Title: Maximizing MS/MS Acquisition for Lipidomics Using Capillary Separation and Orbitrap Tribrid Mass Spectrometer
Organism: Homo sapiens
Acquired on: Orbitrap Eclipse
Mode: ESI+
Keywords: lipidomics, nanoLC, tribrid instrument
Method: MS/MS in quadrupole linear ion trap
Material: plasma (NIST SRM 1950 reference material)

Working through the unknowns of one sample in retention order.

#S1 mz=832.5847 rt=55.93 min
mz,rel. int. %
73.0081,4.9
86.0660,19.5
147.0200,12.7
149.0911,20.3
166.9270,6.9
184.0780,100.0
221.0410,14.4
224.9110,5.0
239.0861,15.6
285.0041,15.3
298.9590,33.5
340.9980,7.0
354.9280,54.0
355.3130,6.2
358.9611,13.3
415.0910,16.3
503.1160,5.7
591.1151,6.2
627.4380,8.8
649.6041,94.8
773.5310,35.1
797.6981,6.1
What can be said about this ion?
Best ion formula, uncertain: C48H83NO8P+.

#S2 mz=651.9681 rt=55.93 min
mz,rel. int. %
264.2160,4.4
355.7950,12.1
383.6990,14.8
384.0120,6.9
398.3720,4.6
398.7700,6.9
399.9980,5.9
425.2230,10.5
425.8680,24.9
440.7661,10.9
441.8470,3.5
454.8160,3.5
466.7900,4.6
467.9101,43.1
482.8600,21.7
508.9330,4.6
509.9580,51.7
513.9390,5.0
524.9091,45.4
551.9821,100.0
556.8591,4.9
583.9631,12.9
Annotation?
Likely inorganic or metal-containing ion.

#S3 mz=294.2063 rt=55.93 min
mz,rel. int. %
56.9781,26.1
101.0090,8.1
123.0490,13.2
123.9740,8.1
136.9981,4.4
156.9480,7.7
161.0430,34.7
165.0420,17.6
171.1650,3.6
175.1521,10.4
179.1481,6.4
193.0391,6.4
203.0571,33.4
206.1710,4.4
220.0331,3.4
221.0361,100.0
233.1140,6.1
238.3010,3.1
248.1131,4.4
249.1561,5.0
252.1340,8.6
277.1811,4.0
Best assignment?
Best ion formula, uncertain: C17H28NO3+. Some main peaks are unassigned, so the spectrum may be mixed.

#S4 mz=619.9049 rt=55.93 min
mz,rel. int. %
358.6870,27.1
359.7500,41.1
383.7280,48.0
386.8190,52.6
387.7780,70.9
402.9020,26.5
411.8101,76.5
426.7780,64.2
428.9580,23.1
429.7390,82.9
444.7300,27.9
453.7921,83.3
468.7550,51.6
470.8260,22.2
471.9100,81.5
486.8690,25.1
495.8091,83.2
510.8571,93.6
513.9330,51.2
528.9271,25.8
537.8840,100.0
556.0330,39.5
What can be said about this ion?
Likely inorganic or metal-containing ion.

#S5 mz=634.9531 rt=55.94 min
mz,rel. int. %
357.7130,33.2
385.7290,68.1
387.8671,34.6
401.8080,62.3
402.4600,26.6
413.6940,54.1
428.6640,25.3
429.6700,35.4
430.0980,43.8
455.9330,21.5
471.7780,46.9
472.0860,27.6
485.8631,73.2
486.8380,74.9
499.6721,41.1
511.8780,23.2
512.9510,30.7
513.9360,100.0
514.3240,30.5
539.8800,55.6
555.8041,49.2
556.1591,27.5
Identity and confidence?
Likely inorganic or metal-containing ion.

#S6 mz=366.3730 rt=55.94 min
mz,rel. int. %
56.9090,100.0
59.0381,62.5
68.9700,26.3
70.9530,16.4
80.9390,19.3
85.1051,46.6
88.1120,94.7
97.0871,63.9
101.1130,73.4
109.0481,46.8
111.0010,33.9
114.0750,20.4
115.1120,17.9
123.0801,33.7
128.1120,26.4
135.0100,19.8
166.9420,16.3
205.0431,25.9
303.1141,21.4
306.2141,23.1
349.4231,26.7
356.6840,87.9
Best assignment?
No confident match or formula.

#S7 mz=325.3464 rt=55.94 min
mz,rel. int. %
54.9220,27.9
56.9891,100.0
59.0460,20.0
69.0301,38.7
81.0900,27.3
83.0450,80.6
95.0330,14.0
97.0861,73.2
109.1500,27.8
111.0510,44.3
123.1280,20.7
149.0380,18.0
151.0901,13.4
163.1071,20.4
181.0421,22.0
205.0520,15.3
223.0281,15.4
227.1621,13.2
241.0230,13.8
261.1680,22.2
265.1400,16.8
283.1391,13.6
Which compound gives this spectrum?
No confident match or formula.

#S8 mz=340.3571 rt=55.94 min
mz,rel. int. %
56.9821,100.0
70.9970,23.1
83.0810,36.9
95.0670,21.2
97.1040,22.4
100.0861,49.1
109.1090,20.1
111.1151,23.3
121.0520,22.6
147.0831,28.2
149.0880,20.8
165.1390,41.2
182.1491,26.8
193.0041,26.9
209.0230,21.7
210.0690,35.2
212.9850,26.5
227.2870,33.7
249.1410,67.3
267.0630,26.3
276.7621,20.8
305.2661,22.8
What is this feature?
No annotation.

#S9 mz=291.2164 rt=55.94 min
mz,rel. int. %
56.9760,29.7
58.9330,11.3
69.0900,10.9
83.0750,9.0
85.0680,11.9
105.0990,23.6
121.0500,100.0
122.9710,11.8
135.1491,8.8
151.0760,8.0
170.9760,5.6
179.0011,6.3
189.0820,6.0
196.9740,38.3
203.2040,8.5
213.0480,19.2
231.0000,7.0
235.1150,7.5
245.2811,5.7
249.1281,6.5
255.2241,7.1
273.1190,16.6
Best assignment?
Best ion formula, uncertain: C15H31O5+.

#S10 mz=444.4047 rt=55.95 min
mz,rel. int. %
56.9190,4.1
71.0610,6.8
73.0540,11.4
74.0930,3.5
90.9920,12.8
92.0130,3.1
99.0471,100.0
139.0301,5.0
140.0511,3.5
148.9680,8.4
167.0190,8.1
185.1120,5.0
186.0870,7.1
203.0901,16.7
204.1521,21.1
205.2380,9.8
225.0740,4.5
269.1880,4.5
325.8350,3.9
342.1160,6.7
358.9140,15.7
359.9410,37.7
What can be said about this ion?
Ion formula C26H54NO4+; adduct and structure open. This scan alone may not settle the call. Some main peaks are unassigned, so the spectrum may be mixed.

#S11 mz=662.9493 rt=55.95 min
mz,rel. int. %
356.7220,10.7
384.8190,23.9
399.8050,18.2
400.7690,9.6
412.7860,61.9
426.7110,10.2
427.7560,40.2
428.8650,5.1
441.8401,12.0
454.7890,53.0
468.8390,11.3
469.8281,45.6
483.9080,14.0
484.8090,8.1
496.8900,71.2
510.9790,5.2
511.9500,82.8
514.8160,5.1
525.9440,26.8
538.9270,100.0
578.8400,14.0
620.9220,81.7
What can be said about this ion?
Likely inorganic or metal-containing ion.

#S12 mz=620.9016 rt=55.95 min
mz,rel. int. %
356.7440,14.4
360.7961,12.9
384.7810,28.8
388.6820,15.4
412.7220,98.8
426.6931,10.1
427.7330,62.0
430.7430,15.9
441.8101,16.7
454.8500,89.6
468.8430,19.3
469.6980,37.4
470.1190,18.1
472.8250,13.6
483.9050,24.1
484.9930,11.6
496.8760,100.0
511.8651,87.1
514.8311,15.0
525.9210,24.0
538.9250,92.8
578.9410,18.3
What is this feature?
Likely inorganic or metal-containing ion.

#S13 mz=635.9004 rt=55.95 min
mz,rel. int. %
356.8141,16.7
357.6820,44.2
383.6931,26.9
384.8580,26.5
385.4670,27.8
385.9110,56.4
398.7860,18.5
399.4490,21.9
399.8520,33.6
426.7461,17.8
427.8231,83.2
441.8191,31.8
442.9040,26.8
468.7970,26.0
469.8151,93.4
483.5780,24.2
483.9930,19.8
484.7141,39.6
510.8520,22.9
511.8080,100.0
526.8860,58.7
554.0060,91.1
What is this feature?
Likely inorganic or metal-containing ion.

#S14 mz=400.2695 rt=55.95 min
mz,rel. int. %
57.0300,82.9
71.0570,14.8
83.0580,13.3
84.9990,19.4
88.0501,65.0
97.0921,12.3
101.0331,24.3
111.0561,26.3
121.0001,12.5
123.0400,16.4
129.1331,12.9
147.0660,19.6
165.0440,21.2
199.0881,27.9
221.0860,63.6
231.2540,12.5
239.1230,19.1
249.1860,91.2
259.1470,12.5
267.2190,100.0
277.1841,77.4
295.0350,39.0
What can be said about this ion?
Best ion formula, uncertain: C21H38NO6+. Some main peaks are unassigned, so the spectrum may be mixed.

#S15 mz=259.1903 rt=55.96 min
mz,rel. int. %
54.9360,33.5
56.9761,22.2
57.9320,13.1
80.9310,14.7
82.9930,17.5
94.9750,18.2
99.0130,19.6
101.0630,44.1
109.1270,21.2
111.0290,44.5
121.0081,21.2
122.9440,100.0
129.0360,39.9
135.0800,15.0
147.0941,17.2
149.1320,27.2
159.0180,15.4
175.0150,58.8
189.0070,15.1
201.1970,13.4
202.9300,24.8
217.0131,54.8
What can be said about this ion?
Best ion formula, uncertain: C14H27O4+. Some main peaks are unassigned, so the spectrum may be mixed.

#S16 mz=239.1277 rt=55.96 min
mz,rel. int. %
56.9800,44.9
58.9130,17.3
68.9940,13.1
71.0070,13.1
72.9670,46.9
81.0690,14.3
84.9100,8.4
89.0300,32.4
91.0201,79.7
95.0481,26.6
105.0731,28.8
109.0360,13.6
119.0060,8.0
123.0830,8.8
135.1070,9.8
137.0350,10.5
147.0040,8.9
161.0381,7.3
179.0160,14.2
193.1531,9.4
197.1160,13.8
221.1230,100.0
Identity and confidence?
Best ion formula, uncertain: C13H19O4+. Some main peaks are unassigned, so the spectrum may be mixed.

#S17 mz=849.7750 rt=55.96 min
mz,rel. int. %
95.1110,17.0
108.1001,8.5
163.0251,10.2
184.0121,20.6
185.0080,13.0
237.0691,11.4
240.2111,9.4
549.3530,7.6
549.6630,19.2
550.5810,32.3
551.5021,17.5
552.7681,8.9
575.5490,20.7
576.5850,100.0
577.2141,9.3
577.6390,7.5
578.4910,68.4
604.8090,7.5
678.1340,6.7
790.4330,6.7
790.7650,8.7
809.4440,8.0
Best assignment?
Best ion formula, uncertain: C53H102NO6+. What was isolated is the M+1 isotope of that ion.

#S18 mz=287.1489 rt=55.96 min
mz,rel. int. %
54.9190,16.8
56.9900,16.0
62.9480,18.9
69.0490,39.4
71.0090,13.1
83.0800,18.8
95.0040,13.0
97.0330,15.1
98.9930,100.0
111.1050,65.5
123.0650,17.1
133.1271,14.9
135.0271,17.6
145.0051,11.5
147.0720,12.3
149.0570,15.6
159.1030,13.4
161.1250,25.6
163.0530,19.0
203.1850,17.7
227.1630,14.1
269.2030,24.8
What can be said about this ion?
Unassigned.

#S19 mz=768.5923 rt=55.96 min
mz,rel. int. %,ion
104.1110,3.5,
109.1150,2.2,
125.0270,2.3,
184.0750,100.0,C12H10NO+
185.0590,13.0,C12H9O2+
186.0061,3.3,
236.2470,3.2,
328.3551,3.0,
341.2960,3.4,
496.3591,3.7,
524.6130,3.9,
528.1310,2.1,
628.5240,9.5,
668.8951,2.6,
692.4970,2.3,
707.7730,2.0,
751.6710,2.5,
752.8040,2.0,
What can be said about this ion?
Ion formula C44H83NO7P+; adduct and structure open. This scan alone may not settle the call.

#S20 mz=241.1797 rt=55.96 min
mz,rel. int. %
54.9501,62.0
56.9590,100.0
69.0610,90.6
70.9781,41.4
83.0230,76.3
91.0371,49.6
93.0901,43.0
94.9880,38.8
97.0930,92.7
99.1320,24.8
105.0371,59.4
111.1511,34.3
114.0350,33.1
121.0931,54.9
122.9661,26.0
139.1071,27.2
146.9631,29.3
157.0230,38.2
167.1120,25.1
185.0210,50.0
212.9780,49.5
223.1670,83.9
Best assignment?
Best ion formula, uncertain: C14H25O3+. Some main peaks are unassigned, so the spectrum may be mixed.

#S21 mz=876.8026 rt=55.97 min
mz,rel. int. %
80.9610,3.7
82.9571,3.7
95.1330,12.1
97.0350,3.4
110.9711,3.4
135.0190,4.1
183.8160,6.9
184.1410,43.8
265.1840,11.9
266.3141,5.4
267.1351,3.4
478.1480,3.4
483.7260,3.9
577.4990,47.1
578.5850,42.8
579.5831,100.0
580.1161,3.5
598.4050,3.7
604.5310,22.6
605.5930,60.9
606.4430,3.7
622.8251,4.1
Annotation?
Best ion formula, uncertain: C55H106NO6+.

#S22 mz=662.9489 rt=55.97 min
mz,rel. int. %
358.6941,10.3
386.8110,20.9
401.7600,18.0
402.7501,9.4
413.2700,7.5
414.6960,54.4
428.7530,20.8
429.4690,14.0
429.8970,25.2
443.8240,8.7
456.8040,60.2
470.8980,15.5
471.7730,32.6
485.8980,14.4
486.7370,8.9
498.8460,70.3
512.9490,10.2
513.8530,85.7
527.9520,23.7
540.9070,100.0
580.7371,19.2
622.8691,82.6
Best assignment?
Likely inorganic or metal-containing ion.
